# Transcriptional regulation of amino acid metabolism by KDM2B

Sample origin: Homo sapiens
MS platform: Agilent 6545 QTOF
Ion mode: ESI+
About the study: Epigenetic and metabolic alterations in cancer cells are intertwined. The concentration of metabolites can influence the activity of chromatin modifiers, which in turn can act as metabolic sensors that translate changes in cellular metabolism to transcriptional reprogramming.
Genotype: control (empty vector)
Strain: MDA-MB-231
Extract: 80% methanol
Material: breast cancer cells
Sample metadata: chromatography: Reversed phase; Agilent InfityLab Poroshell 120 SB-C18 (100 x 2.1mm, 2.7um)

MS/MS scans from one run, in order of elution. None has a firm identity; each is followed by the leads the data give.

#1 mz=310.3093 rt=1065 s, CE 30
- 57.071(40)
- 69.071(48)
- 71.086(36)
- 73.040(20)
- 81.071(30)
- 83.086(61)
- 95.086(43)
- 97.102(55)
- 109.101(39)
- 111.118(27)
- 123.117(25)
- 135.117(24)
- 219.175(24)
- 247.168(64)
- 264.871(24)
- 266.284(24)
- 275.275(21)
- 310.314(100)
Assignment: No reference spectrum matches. No formula scored well. Precursor loses H2O + NH3 to 275.275. Small ions: 123.117 C9H15+, 111.118 C8H15+, 109.101 C8H13+, 97.102 C7H13+, 95.086 C7H11+, 83.086 C6H11+, 73.040 C2H5N2O+, 71.086 C5H11+, 69.071 C5H9+.

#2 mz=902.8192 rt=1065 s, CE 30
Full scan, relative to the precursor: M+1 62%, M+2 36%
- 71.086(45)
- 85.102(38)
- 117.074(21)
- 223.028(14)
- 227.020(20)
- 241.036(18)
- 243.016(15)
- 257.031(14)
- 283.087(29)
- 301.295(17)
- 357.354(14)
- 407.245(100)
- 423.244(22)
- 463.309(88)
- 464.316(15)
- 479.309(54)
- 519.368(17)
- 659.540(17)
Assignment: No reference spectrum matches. No formula scored well. Small ions: 85.102 C6H13+, 71.086 C5H11+.

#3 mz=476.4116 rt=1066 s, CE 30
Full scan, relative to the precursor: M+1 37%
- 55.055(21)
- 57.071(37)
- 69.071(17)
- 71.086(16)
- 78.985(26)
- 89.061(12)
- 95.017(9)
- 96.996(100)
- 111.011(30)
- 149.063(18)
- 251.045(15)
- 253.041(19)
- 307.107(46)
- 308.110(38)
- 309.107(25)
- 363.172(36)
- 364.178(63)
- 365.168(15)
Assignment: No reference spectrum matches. No formula scored well.

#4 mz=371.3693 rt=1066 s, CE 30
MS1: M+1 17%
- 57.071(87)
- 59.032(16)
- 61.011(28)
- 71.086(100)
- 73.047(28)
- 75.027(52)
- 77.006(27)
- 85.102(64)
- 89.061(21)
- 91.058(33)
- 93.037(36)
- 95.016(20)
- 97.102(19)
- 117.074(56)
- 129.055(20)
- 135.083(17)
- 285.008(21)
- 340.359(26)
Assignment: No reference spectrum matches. No formula scored well. Small ions: 129.055 C6H9O3+, 97.102 C7H13+, 89.061 C4H9O2+, 85.102 C6H13+, 71.086 C5H11+, 57.071 C4H9+. Commonly read as 89.061 (polyethylene glycol unit), though other structures fit.

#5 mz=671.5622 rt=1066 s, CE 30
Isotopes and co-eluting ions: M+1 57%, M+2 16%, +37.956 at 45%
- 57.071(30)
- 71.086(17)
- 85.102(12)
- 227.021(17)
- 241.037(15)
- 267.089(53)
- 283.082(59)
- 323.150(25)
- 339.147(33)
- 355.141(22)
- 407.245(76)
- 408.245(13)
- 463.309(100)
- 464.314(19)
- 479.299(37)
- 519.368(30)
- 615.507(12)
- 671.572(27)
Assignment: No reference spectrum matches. No formula scored well. Small ions: 85.102 C6H13+, 71.086 C5H11+.

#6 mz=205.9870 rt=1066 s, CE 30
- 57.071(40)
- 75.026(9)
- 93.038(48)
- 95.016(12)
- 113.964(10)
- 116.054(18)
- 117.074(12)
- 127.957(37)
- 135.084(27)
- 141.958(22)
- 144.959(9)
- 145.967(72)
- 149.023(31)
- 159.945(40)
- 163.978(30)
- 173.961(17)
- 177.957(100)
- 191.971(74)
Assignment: Reads as inorganic or metal-containing ion.

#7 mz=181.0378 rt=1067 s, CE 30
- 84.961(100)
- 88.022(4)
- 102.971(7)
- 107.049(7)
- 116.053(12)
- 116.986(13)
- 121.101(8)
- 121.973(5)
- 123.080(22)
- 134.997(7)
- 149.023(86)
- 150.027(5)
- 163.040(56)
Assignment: Reads as metal adduct ion.

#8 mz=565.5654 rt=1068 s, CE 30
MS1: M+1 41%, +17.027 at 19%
- 281.293(24)
- 282.280(100) [C18H36NO+]
- 283.281(7)
- 299.306(22) [C18H39N2O+]
- 309.324(23)
- 310.312(98) [C20H40NO+]
- 311.315(9)
- 327.339(19)
Assignment: Likely N-[2-(hexadecanoylamino)ethyl]octadecanamide, CCCCCCCCCCCCCCCCCC(=O)NCCNC(=O)CCCCCCCCCCCCCCC or a close isomer (C36H72N2O2, [M+H]+). Likely class: Fatty Acyls.
Candidates for C36H72N2O2 [M+H]+, with the chance of each: N-[2-(hexadecanoylamino)ethyl]octadecanamide, CCCCCCCCCCCCCCCCCC(=O)NCCNC(=O)CCCCCCCCCCCCCCC 0.73 | not listed 0.27

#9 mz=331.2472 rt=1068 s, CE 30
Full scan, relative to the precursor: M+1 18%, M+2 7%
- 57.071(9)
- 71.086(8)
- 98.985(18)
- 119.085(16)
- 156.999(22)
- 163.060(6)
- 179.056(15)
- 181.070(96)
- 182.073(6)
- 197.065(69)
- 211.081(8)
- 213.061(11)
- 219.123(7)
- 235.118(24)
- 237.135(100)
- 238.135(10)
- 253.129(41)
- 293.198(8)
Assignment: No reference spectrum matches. No formula scored well.

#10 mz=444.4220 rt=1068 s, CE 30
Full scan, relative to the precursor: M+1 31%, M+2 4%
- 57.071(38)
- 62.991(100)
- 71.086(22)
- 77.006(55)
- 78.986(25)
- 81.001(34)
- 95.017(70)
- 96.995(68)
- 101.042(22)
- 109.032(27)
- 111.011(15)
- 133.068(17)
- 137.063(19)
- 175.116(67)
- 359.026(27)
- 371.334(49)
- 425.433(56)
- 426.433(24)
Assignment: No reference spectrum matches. No formula scored well. Small ions: 71.086 C5H11+.

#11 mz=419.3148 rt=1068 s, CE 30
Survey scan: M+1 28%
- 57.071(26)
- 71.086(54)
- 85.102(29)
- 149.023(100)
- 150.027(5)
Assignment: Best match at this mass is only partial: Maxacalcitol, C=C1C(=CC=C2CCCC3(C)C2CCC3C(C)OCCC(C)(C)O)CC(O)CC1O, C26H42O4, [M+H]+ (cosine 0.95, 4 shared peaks). Formula candidates: C26H43O4+, score 0.90. The first would be C26H42O4 as [M+H]+. Assuming C26H43O4+: fragments: 149.023 C8H5O3+, 85.102 C6H13+, 71.086 C5H11+, 57.071 C4H9+.

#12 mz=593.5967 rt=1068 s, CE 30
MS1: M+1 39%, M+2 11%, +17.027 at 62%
- 309.324(22)
- 310.312(100) [C20H40NO+]
- 311.315(11)
- 327.340(19)
Assignment: Likely CCCCCCCCCCCCCCCCCC(=O)NCCNC(=O)CCCCCCCCCCCCCCCCC or a close isomer (C38H76N2O2, [M+H]+). Likely class: Fatty Acyls.
Candidates for C38H76N2O2 [M+H]+, with the chance of each: CCCCCCCCCCCCCCCCCC(=O)NCCNC(=O)CCCCCCCCCCCCCCCCC 0.75 | not listed 0.25

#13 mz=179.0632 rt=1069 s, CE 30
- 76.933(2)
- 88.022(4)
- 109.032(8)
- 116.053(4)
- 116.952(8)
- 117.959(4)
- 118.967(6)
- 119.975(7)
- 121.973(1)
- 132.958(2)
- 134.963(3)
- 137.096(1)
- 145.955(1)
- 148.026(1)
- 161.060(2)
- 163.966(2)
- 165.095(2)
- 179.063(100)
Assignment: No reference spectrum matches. No formula scored well.

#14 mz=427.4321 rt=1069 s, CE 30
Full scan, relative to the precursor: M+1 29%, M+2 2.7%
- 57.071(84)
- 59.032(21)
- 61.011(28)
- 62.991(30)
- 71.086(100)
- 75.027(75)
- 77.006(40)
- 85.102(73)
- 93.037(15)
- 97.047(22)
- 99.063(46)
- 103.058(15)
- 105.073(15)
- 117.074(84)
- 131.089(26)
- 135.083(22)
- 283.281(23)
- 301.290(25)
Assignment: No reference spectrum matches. No formula scored well. Small ions: 85.102 C6H13+, 71.086 C5H11+.

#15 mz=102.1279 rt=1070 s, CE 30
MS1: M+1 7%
- 57.071(1) [C4H9+ (loss of C2H7N)]
- 58.066(6) [C3H8N+ (loss of C3H8)]
- 59.050(1)
- 72.082(3) [C4H10N+ (loss of C2H6)]
- 74.097(15) [C4H12N+ (loss of C2H4)]
- 102.129(100) [precursor]
Assignment: [M+H]+ of C6H15N, probably Triethylamine, CCN(CC)CC. Likely class: Organonitrogen compounds.
Candidates for C6H15N [M+H]+, with the chance of each: Triethylamine, CCN(CC)CC 0.78 | not listed 0.22

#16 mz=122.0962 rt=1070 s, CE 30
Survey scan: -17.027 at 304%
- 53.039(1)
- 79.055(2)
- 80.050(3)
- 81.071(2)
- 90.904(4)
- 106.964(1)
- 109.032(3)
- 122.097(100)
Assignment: Composition C8H12N+; not identified further.

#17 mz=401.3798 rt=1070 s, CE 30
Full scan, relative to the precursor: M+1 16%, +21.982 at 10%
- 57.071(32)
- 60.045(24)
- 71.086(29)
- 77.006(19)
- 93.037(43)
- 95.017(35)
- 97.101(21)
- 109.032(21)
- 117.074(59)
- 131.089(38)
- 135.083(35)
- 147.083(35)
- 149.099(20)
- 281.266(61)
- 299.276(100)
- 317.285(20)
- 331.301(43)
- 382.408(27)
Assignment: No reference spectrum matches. No formula scored well. Small ions: 97.101 C7H13+, 71.086 C5H11+, 60.045 C2H6NO+.

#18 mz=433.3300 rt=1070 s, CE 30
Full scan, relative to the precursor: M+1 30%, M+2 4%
- 57.071(57) [C4H9+]
- 71.086(100) [C5H11+]
- 85.102(74) [C6H13+]
- 149.023(59) [C8H5O3+]
Assignment: C27H45O4+; most likely C27H44O4 as [M+H]+. No structure assigned. Likely class: Benzene and substituted derivatives.
Candidates for C27H44O4 [M+H]+, with the chance of each: CC(C)CCCCCCCOC(=O)c1ccccc1C(=O)OCCCCCCC(C)C 0.14 | 2-O-decyl 1-O-nonyl benzene-1,2-dicarboxylate, CCCCCCCCCCOC(=O)c1ccccc1C(=O)OCCCCCCCCC 0.09 | not listed 0.77

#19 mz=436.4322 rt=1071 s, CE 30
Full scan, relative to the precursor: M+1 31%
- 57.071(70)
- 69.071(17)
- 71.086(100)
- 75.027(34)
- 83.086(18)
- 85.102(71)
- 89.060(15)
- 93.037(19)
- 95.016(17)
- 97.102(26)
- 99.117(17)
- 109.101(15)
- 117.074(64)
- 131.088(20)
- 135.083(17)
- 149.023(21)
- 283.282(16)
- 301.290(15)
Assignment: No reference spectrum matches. No formula scored well. Small ions: 109.101 C8H13+, 99.117 C7H15+, 97.102 C7H13+, 89.060 C4H9O2+, 85.102 C6H13+, 83.086 C6H11+, 71.086 C5H11+. Commonly read as 89.060 (polyethylene glycol unit), though other structures fit.

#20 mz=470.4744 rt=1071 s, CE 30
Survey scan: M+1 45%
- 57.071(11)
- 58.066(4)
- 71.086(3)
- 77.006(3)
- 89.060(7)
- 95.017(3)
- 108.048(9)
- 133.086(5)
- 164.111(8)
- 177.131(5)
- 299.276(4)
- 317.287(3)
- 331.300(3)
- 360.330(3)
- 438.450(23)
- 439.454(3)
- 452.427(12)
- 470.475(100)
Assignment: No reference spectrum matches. No formula scored well. Precursor loses CH4O to 438.450. Small ions: 133.086 C6H13O3+, 89.060 C4H9O2+, 71.086 C5H11+, 58.066 C3H8N+. Commonly read as 133.086 (polyethylene glycol unit), 89.060 (polyethylene glycol unit), though other structures fit.

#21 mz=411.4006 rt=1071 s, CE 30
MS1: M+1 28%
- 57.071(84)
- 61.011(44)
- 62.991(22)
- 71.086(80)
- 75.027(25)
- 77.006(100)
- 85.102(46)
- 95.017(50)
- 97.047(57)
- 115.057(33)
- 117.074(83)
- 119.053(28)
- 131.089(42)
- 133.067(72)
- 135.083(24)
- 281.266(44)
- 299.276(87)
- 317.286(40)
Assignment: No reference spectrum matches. No formula scored well. Small ions: 85.102 C6H13+, 71.086 C5H11+.

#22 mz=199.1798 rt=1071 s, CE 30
- 69.071(24) [C5H9+]
- 73.040(65) [C2H5N2O+]
- 74.097(97) [C4H12N+]
- 81.071(18) [C6H9+]
- 83.086(20) [C6H11+]
- 85.065(13) [C5H9O+]
- 95.086(16) [C7H11+]
- 100.076(32) [C5H10NO+ (loss of C6H13N)]
- 104.948(21)
- 106.964(89)
- 111.118(17) [C8H15+ (loss of C3H8N2O)]
- 120.980(12)
- 134.958(37)
- 152.970(62)
- 166.985(11)
- 171.013(10)
- 185.030(42)
- 199.181(100) [precursor]
Assignment: C11H23N2O+; most likely C11H22N2O as [M+H]+. No structure assigned. This scan alone may not settle the call.

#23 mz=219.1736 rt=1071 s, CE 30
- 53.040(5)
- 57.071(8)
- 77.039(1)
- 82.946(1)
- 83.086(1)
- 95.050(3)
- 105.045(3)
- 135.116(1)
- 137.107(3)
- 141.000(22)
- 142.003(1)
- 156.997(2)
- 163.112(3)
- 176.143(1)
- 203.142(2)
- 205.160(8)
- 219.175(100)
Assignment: Tentative composition C15H23O+.

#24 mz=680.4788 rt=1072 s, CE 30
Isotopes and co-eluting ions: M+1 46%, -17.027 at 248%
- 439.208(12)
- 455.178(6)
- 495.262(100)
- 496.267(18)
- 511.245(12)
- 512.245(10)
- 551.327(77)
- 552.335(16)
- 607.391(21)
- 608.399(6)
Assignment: Tentative composition C42H67NO4P+. This scan alone may not settle the call.

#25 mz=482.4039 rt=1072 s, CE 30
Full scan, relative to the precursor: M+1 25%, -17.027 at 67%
- 57.071(9) [C4H9+]
- 71.086(10) [C5H11+]
- 83.086(6) [C6H11+]
- 85.102(6) [C6H13+]
- 89.060(100)
- 95.086(6) [C7H11+]
- 97.102(5) [C7H13+]
- 109.101(9) [C8H13+]
- 123.117(6) [C9H15+]
- 133.086(70)
- 156.999(7)
- 177.113(18)
- 226.215(21)
- 254.248(8) [C16H32NO+]
- 282.280(21)
- 283.174(12)
- 283.282(5)
- 409.280(27)
Assignment: Tentative composition C25H56NO7+.
Candidates for C25H52O7 [M+NH4]+, with the chance of each: CCCCCCCCCCCCCOCCOCCOCCOCCOCCOCCO 0.16 | CCCCCCCCCCCC(C)OCCOCCOCCOCCOCCOCCO (in silico) 0.05 | not listed 0.79
